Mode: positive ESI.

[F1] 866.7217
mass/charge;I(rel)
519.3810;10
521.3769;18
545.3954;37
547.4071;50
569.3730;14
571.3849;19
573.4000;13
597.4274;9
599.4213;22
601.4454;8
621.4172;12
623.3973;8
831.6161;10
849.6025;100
Best ion formula, uncertain: C55H96NO6+. Some main peaks are unassigned, so the spectrum may be mixed. tR 26.2 min.

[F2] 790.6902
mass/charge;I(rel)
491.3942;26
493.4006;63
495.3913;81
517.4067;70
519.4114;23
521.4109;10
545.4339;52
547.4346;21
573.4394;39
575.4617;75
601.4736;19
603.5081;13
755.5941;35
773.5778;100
Best ion formula, uncertain: C49H92NO6+. Some main peaks are unassigned, so the spectrum may be mixed. tR 26.2 min.

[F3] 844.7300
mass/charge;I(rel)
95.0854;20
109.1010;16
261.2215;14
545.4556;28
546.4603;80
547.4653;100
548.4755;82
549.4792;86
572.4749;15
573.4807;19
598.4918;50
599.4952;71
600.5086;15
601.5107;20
Best ion formula, uncertain: C53H96NO6+. What was isolated is the M+2 isotope of that ion. tR 26.2 min.

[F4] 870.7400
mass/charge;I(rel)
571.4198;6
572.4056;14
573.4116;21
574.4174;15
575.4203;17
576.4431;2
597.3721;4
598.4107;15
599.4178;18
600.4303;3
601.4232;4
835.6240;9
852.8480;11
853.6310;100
Best ion formula, uncertain: C55H98NO6+. What was isolated is the M+2 isotope of that ion. tR 26.3 min.

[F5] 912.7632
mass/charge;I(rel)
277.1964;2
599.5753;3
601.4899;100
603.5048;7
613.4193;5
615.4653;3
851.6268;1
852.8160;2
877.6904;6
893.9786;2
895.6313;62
Best ion formula, uncertain: C57H102NO7+. A better scan would help confirm this. tR 26.3 min.

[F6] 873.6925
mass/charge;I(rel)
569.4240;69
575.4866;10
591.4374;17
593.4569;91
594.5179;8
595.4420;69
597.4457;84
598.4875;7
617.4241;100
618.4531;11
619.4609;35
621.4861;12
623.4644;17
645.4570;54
Composition C55H94NaO6+; not identified further. A better scan would help confirm this. tR 26.5 min.

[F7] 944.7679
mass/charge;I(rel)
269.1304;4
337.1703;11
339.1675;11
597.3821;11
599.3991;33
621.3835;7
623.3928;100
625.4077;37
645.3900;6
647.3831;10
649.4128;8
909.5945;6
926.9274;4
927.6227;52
Best ion formula, uncertain: C61H102NO6+. Some main peaks are unassigned, so the spectrum may be mixed. tR 26.5 min.

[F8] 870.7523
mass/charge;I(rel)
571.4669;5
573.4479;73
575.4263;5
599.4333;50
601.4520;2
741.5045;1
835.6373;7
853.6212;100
Best ion formula, uncertain: C55H100NO6+. Some main peaks are unassigned, so the spectrum may be mixed. tR 26.7 min.

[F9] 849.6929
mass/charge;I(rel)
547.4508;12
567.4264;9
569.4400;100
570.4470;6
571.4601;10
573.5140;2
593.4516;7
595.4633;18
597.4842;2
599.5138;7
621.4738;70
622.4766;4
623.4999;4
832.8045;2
Composition C53H94NaO6+; not identified further. A better scan would help confirm this. Some main peaks are unassigned, so the spectrum may be mixed. tR 26.7 min.

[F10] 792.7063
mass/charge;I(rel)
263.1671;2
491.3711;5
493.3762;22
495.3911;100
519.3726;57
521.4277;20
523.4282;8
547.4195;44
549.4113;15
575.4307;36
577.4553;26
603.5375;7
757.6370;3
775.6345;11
Best ion formula, uncertain: C49H94NO6+. Some main peaks are unassigned, so the spectrum may be mixed. tR 26.7 min.

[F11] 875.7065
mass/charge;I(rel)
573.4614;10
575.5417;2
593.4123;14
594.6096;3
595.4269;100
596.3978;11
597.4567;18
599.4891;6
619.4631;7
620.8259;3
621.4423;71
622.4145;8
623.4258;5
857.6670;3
Composition C55H96NaO6+; not identified further. A better scan would help confirm this. tR 26.7 min.

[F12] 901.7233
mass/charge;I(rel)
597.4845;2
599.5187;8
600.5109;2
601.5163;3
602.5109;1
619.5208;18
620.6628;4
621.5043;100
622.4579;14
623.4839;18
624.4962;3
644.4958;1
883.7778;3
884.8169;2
Best ion formula, uncertain: C57H98NaO6+. tR 26.8 min.
Fragment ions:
621.5043: C36H70NaO6+
599.5187: C43H67O+

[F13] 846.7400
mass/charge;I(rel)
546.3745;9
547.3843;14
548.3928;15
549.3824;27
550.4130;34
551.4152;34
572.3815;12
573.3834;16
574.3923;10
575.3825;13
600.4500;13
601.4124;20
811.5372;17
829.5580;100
Best ion formula, uncertain: C53H98NO6+. What was isolated is the M+2 isotope of that ion. tR 26.8 min.

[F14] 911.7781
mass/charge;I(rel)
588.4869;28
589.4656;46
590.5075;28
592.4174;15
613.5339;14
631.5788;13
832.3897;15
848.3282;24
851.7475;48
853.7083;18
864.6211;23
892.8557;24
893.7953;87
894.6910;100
Best ion formula, uncertain: C57H103N2O6+. This ion alone may not settle the call. tR 26.9 min.

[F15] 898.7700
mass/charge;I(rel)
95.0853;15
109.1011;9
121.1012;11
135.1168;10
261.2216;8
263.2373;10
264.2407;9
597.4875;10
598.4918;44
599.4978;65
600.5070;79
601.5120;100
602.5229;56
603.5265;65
Fragments with one fitting formula: 135.1168 C10H15+, 121.1012 C9H13+, 109.1011 C8H13+, 95.0853 C7H11+. tR 26.9 min.

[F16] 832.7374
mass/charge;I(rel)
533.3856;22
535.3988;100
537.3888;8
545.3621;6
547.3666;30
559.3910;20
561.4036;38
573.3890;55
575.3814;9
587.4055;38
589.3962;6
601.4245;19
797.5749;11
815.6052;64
Best ion formula, uncertain: C52H98NO6+. A better scan would help confirm this. Some main peaks are unassigned, so the spectrum may be mixed. tR 26.9 min.

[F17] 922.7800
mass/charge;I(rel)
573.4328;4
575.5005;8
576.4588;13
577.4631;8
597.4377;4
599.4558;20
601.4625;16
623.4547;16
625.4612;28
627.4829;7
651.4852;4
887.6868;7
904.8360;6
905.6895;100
Composition C59H104NO6+; not identified further. A better scan would help confirm this. Some main peaks are unassigned, so the spectrum may be mixed. tR 26.9 min.

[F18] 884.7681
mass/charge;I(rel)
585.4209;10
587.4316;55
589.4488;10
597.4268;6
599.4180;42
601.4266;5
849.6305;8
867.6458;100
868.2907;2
Best ion formula, uncertain: C56H102NO6+. Some main peaks are unassigned, so the spectrum may be mixed. tR 27.0 min.

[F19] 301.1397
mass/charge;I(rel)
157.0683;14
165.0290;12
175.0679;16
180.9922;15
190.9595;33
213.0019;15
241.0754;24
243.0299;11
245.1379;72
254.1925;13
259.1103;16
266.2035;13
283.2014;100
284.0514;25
Best ion formula, uncertain: C16H22NaO4+. This ion alone may not settle the call. tR 27.0 min.

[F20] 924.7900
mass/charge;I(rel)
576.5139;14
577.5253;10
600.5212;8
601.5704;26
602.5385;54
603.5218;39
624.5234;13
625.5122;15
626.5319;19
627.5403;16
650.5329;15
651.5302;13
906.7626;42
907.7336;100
Best ion formula, uncertain: C59H104NO6+. What was isolated is the M+2 isotope of that ion. tR 27.0 min.

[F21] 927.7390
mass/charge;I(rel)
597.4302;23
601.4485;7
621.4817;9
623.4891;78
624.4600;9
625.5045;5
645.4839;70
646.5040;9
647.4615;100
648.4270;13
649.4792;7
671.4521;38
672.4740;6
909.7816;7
Composition C59H100NaO6+; not identified further. A better scan would help confirm this. tR 27.0 min.

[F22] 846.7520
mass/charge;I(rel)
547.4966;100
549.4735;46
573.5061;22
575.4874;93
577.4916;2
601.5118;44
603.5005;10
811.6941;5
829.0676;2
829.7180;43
Composition C53H100NO6+; not identified further. A better scan would help confirm this. tR 27.1 min.

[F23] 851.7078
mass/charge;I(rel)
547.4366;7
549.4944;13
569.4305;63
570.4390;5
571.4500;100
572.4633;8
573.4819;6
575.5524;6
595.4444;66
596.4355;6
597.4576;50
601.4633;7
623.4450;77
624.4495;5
Composition C53H96NaO6+; not identified further. A better scan would help confirm this. Some main peaks are unassigned, so the spectrum may be mixed. tR 27.2 min.

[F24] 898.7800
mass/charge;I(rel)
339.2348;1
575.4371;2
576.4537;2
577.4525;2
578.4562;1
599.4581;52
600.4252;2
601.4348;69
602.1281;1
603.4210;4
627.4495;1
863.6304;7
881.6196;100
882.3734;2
Best ion formula, uncertain: C57H104NO6+. A better scan would help confirm this. tR 27.2 min.

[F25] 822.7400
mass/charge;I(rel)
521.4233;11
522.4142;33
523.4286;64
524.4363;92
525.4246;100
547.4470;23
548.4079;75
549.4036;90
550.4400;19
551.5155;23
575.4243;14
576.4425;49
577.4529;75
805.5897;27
Best ion formula, uncertain: C51H98NO6+. What was isolated is the M+2 isotope of that ion. tR 27.2 min.

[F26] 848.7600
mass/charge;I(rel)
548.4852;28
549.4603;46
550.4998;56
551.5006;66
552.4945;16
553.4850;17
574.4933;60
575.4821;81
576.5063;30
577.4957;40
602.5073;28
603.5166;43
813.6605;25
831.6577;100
Best ion formula, uncertain: C53H100NO6+. What was isolated is the M+2 isotope of that ion. tR 27.3 min.

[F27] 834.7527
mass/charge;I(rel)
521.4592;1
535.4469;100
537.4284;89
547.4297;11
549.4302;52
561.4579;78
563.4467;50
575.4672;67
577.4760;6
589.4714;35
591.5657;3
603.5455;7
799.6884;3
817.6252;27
Best ion formula, uncertain: C52H100NO6+. Some main peaks are unassigned, so the spectrum may be mixed. tR 27.3 min.

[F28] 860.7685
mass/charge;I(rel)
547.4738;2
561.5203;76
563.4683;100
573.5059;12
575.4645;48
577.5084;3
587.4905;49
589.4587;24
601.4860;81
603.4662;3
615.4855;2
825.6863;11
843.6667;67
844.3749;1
Best ion formula, uncertain: C54H102NO6+. A better scan would help confirm this. tR 27.4 min.

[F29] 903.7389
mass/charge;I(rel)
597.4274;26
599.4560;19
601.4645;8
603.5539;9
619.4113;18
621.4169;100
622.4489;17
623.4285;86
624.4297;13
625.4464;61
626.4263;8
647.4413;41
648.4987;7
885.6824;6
Composition C57H100NaO6+; not identified further. A better scan would help confirm this. tR 27.4 min.

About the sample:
Organism: Homo sapiens
Acquired on: LTQ Velos ETD
Run details: material: blood plasma; method: LC-MS/MS lipidomics, positive mode; clinical group: undiagnosed disease network participant (proband or relative)
Title: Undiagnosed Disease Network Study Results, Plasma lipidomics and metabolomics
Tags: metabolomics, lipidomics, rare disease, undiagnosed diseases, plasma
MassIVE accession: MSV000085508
